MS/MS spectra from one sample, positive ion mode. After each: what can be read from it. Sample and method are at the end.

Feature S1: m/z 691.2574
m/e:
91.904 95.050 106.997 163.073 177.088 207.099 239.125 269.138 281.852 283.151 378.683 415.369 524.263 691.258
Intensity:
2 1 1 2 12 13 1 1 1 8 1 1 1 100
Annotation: Ion formula probably C32H44NaO15+. Estimated probability 0.80. Observed at 265 s.

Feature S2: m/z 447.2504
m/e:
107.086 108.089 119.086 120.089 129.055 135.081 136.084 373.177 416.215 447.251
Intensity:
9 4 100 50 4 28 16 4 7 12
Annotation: Ion formula probably C22H40O7P+. Another ion of the same compound would help confirm this. Estimated probability 0.52. Observed at 265 s.

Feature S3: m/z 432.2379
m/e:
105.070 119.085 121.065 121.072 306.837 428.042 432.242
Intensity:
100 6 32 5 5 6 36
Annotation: Peaks explained: 121.065 C8H9O+, 105.070 C8H9+. Ion formula probably C24H34NO6+. Estimated probability 0.85. Observed at 248 s.

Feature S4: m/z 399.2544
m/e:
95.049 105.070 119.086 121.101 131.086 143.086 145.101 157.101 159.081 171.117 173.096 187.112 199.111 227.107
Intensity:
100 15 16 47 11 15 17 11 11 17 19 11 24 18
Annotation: C25H35O4+; most likely C25H34O4 as [M+H]+. No structure assigned. Estimated probability 0.72. Observed at 253 s.

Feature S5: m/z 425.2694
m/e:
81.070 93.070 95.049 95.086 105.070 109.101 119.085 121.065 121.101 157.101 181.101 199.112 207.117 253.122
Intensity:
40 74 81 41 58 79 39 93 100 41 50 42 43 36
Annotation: Fragment formulas: 121.101 C9H13+, 121.065 C8H9O+. Ion formula probably C27H37O4+. Estimated probability 0.57. Observed at 260 s.

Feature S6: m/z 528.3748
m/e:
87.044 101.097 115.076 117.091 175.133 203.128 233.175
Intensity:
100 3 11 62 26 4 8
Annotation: Assigned ions: 175.133 C9H19O3+, 117.091 C6H13O2+, 115.076 C6H11O2+, 87.044 C4H7O2+. C25H54NO10+; most likely C25H50O10 as [M+NH4]+. No structure assigned. Estimated probability 0.90. Observed at 252 s.

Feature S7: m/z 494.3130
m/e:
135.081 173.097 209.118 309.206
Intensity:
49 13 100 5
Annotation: Fragment formulas: 309.206 C18H29O4+, 209.118 C12H17O3+, 173.097 C12H13O+, 135.081 C9H11O+. Likely CCCCOCCOCC(O)COc1ccc(C(C)(C)c2ccc(OCC(O)CO)cc2)cc1 (C27H40O7, [M+NH4]+). Class: Benzene and substituted derivatives. Estimated probability 0.78. Observed at 260 s.
Possible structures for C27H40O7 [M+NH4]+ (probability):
- CCCCOCCOCC(O)COc1ccc(C(C)(C)c2ccc(OCC(O)CO)cc2)cc1 0.78
- other 0.22

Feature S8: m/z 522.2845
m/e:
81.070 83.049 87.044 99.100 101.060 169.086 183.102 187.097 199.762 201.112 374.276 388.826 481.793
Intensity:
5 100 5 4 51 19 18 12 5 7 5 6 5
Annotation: Small ions: 101.060 C5H9O2+, 87.044 C4H7O2+, 83.049 C5H7O+. Formula candidates: C31H40NO6+ (77% of fragment height); C24H45NO9P+ (77% of fragment height). Observed at 261 s.

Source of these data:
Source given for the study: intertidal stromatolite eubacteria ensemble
MS platform: Q Exactive
Preparation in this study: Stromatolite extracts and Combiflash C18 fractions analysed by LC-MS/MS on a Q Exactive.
Setting: intertidal pool
Study: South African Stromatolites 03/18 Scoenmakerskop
